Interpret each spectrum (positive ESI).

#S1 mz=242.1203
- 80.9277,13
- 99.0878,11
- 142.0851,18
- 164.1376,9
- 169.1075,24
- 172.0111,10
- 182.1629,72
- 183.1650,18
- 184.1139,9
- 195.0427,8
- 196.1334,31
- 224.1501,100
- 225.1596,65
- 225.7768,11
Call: Ion formula probably C12H20NO2S+. A better scan would help confirm this. Some main peaks are unassigned, so the spectrum may be mixed. Retention 17.7 min.

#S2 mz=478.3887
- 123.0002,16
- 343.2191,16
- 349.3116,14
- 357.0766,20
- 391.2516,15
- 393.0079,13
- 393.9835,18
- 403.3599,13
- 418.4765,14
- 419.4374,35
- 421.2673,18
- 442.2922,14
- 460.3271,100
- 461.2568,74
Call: Ion formula probably C29H52NO4+. Some main peaks are unassigned, so the spectrum may be mixed. Retention 19.3 min.

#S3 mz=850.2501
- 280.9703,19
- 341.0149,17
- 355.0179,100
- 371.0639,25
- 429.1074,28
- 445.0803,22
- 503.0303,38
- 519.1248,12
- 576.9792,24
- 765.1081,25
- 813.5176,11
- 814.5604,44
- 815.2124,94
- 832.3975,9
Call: Likely siloxane background ion. A better scan would help confirm this. Retention 15.7 min.

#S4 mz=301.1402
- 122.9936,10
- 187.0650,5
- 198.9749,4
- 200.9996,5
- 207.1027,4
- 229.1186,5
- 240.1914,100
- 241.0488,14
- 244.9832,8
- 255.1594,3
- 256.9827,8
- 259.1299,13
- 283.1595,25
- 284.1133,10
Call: Composition C16H22NaO4+; not identified further. Another ion of the same compound would help confirm this. Retention 18.8 min.

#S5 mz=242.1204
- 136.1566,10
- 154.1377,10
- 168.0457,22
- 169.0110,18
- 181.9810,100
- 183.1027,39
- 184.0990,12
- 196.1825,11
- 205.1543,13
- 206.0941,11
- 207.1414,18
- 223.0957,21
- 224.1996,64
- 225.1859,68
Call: Ion formula probably C12H20NO2S+. A better scan would help confirm this. Some main peaks are unassigned, so the spectrum may be mixed. Retention 18.3 min.

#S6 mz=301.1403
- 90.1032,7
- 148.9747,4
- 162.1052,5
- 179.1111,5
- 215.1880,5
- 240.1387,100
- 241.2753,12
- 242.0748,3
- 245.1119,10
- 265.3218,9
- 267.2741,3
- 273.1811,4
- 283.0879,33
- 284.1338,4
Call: Ion formula probably C16H22NaO4+. Retention 19.6 min.

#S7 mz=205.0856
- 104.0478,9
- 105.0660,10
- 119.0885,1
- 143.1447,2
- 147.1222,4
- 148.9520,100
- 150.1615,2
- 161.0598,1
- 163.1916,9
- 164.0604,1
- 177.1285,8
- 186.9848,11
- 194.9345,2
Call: Ion formula probably C12H13O3+. A better scan would help confirm this. Some main peaks are unassigned, so the spectrum may be mixed. Retention 19.1 min.

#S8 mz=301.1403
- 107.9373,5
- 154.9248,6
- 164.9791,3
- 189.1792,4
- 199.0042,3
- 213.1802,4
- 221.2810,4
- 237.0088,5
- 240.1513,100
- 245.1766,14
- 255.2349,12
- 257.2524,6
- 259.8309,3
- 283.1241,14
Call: Ion formula probably C16H22NaO4+. A better scan would help confirm this. Retention 16.6 min.

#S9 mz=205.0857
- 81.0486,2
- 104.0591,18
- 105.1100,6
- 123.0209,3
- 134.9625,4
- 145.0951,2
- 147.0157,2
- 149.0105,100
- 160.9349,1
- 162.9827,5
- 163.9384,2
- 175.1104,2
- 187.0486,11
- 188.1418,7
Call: Ion formula probably C12H13O3+. A better scan would help confirm this. Some main peaks are unassigned, so the spectrum may be mixed. Retention 17.1 min.

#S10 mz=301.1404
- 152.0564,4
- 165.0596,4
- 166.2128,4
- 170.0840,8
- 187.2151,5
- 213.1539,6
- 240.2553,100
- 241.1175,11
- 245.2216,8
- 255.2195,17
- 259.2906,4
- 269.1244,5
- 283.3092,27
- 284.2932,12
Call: Composition C16H22NaO4+; not identified further. Another ion of the same compound would help confirm this. Retention 18.4 min.

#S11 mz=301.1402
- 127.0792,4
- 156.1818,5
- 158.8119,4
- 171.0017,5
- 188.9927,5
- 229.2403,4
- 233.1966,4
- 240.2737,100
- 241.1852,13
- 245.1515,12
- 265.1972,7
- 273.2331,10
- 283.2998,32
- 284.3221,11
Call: Composition C16H22NaO4+; not identified further. Another ion of the same compound would help confirm this. Retention 20.0 min.

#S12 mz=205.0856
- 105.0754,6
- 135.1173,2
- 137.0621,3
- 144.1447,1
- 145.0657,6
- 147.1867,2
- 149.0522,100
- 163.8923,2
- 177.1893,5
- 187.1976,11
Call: Ion formula probably C12H13O3+. A better scan would help confirm this. Some main peaks are unassigned, so the spectrum may be mixed. Retention 18.2 min.

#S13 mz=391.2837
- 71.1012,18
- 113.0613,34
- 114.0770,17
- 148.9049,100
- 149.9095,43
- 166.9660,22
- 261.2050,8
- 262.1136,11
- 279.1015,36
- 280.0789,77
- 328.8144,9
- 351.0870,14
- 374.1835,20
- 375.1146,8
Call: Ion formula probably C24H39O4+. Some main peaks are unassigned, so the spectrum may be mixed. Retention 20.6 min.

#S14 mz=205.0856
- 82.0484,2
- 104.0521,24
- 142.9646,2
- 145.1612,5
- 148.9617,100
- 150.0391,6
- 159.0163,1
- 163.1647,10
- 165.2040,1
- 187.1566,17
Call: Ion formula probably C12H13O3+. A better scan would help confirm this. Some main peaks are unassigned, so the spectrum may be mixed. Retention 16.7 min.

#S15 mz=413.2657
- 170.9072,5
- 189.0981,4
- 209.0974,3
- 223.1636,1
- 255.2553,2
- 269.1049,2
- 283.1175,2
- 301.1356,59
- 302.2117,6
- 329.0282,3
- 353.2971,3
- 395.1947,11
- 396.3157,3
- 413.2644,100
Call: Ion formula probably C24H38NaO4+. Retention 16.6 min.

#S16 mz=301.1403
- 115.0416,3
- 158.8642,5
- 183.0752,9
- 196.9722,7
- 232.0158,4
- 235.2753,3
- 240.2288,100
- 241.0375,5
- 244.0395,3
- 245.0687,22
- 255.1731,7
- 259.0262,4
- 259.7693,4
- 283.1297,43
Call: Composition C16H22NaO4+; not identified further. Another ion of the same compound would help confirm this. Retention 17.2 min.

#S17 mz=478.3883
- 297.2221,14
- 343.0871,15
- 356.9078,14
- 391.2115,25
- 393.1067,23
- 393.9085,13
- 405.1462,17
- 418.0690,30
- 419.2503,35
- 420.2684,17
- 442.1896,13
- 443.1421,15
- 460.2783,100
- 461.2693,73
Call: Ion formula probably C29H52NO4+. Some main peaks are unassigned, so the spectrum may be mixed. Retention 19.7 min.

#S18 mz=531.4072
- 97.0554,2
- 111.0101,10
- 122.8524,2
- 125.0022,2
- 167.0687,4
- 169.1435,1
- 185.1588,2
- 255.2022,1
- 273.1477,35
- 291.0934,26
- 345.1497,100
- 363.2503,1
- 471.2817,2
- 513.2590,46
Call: Ion formula probably C30H59O5S+. A better scan would help confirm this. Some main peaks are unassigned, so the spectrum may be mixed. Retention 16.6 min.

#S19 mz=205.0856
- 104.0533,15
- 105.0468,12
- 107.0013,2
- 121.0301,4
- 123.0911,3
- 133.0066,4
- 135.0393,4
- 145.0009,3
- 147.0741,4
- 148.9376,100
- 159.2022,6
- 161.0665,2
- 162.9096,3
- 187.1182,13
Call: Ion formula probably C12H13O3+. A better scan would help confirm this. Some main peaks are unassigned, so the spectrum may be mixed. Retention 17.7 min.

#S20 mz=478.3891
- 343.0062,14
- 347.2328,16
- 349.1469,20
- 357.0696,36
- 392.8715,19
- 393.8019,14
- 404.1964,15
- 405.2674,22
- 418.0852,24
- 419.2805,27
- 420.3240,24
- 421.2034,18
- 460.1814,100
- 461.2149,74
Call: Ion formula probably C29H52NO4+. A better scan would help confirm this. Some main peaks are unassigned, so the spectrum may be mixed. Retention 18.8 min.

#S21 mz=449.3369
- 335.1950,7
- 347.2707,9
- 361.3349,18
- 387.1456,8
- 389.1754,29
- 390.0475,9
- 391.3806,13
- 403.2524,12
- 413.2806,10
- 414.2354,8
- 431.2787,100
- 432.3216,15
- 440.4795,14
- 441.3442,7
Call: Ion formula probably C26H45N2O4+. A better scan would help confirm this. Some main peaks are unassigned, so the spectrum may be mixed. Retention 20.6 min.

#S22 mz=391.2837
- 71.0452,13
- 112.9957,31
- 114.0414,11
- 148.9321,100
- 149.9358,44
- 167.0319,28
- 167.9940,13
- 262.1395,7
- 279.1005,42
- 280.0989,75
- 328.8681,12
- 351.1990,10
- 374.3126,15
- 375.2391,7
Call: Ion formula probably C24H39O4+. Some main peaks are unassigned, so the spectrum may be mixed. Retention 16.8 min.

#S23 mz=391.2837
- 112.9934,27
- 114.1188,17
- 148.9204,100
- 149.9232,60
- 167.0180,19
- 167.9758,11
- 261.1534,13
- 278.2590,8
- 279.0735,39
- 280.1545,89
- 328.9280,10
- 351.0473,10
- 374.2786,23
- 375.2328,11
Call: Ion formula probably C24H39O4+. Some main peaks are unassigned, so the spectrum may be mixed. Retention 17.7 min.

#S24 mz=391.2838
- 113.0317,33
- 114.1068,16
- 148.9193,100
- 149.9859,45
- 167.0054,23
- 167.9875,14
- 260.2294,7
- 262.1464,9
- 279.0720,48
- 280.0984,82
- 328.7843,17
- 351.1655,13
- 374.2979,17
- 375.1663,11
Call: Composition C24H39O4+; not identified further. A better scan would help confirm this. Some main peaks are unassigned, so the spectrum may be mixed. Retention 16.4 min.

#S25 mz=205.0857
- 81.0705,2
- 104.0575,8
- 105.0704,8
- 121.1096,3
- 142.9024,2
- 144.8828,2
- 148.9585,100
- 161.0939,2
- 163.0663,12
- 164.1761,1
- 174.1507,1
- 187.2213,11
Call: Ion formula probably C12H13O3+. A better scan would help confirm this. Some main peaks are unassigned, so the spectrum may be mixed. Retention 16.1 min.

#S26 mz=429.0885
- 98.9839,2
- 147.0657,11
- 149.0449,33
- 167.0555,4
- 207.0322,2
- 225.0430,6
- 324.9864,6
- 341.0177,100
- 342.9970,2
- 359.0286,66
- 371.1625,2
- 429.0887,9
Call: Likely siloxane background ion. Retention 16.2 min.

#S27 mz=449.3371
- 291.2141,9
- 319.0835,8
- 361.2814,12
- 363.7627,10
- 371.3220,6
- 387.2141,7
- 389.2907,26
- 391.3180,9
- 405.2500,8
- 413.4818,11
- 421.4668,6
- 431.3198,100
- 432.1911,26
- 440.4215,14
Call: Ion formula probably C26H45N2O4+. Retention 16.0 min.

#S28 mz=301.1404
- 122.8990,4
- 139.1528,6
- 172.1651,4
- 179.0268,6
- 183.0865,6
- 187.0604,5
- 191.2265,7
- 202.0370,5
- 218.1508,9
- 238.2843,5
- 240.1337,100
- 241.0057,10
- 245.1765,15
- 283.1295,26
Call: Ion formula probably C16H22NaO4+. A better scan would help confirm this. Retention 15.7 min.

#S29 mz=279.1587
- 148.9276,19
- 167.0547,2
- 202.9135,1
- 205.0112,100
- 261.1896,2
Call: Composition C16H23O4+; not identified further. A better scan would help confirm this. Some main peaks are unassigned, so the spectrum may be mixed. Retention 16.0 min.

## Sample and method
Instrument: LTQ Velos ETD
Run type: blank
Method: LC-MS/MS lipidomics positive mode
Project: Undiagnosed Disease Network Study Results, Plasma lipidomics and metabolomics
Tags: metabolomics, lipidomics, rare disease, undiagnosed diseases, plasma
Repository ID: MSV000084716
